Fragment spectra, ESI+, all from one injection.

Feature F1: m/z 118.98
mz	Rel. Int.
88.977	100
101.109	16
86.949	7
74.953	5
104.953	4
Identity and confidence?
Reads as inorganic or metal-containing ion. Estimated probability 0.65. Retention time: 464 s.

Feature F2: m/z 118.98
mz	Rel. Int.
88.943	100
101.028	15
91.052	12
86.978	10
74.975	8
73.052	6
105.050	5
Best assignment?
Reads as inorganic or metal-containing ion. A better scan would help confirm this. Estimated probability 0.78. Retention time: 463 s.

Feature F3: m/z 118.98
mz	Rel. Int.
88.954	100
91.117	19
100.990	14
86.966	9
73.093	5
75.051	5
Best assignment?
Reads as inorganic or metal-containing ion. Estimated probability 0.80. Retention time: 467 s.

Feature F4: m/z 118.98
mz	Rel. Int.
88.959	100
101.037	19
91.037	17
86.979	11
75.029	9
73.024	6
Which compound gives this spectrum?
Reads as inorganic or metal-containing ion. A better scan would help confirm this. Estimated probability 0.78. Retention time: 462 s.

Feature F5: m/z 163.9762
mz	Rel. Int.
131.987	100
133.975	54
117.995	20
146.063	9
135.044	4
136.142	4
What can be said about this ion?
Reads as inorganic or metal-containing ion. A better scan would help confirm this. Estimated probability 0.67. Retention time: 464 s.

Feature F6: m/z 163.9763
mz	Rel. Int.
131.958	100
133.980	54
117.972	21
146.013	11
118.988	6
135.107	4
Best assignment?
Reads as inorganic or metal-containing ion. A better scan would help confirm this. Estimated probability 0.77. Retention time: 461 s.

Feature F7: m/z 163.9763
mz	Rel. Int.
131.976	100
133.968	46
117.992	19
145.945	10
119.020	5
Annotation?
Reads as inorganic or metal-containing ion. A better scan would help confirm this. Estimated probability 0.75. Retention time: 460 s.

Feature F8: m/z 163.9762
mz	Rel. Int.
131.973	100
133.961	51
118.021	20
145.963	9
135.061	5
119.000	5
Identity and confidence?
Reads as inorganic or metal-containing ion. A better scan would help confirm this. Estimated probability 0.76. Retention time: 462 s.

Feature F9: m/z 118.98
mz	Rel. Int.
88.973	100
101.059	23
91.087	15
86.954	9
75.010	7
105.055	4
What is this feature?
Reads as inorganic or metal-containing ion. A better scan would help confirm this. Estimated probability 0.78. Retention time: 461 s.

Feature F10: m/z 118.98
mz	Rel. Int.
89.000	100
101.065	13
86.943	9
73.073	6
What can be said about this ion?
Reads as inorganic or metal-containing ion. A better scan would help confirm this. Estimated probability 0.78. Retention time: 469 s.

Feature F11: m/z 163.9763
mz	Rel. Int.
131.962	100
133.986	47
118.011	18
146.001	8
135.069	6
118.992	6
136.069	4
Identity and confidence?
Reads as inorganic or metal-containing ion. A better scan would help confirm this. Estimated probability 0.76. Retention time: 467 s.

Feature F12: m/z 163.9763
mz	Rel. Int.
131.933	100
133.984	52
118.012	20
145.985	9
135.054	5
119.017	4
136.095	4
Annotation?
Reads as inorganic or metal-containing ion. A better scan would help confirm this. Estimated probability 0.75. Retention time: 468 s.

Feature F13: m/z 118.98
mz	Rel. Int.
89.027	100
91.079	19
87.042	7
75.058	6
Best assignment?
Reads as inorganic or metal-containing ion. A better scan would help confirm this. Estimated probability 0.78. Retention time: 466 s.

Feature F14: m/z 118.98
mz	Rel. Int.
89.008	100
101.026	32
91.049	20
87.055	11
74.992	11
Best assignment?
Reads as inorganic or metal-containing ion. A better scan would help confirm this. Estimated probability 0.78. Retention time: 460 s.

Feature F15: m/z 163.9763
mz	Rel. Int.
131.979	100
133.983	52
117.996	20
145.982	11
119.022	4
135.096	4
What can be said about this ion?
Reads as inorganic or metal-containing ion. A better scan would help confirm this. Estimated probability 0.78. Retention time: 459 s.

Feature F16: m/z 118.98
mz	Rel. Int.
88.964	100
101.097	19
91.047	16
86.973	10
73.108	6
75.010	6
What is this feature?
Reads as inorganic or metal-containing ion. A better scan would help confirm this. Estimated probability 0.78. Retention time: 465 s.

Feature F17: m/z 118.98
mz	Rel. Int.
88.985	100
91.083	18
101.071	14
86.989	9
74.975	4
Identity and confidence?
Reads as inorganic or metal-containing ion. A better scan would help confirm this. Estimated probability 0.78. Retention time: 468 s.

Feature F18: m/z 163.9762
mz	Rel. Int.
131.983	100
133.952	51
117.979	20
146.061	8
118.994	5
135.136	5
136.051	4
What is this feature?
Likely nickel adduct ion: NiC7H6O+. Estimated probability 0.71. Retention time: 466 s.

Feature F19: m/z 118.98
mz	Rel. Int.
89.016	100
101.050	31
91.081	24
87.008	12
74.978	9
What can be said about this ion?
Reads as inorganic or metal-containing ion. A better scan would help confirm this. Estimated probability 0.78. Retention time: 458 s.

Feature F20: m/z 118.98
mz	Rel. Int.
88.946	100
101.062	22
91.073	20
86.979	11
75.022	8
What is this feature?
Reads as inorganic or metal-containing ion. A better scan would help confirm this. Estimated probability 0.78. Retention time: 459 s.

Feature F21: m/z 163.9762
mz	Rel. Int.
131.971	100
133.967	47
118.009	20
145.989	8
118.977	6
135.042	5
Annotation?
Reads as inorganic or metal-containing ion. A better scan would help confirm this. Estimated probability 0.71. Retention time: 463 s.

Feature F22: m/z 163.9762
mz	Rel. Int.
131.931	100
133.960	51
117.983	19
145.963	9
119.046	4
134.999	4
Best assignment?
Reads as inorganic or metal-containing ion. Estimated probability 0.65. Retention time: 465 s.

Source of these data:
Acquired on: LTQ Orbitrap Velos (Thermo Scientific)
Preparation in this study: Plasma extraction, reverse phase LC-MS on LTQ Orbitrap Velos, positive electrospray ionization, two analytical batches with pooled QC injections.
Sample: run type: pooled QC
Data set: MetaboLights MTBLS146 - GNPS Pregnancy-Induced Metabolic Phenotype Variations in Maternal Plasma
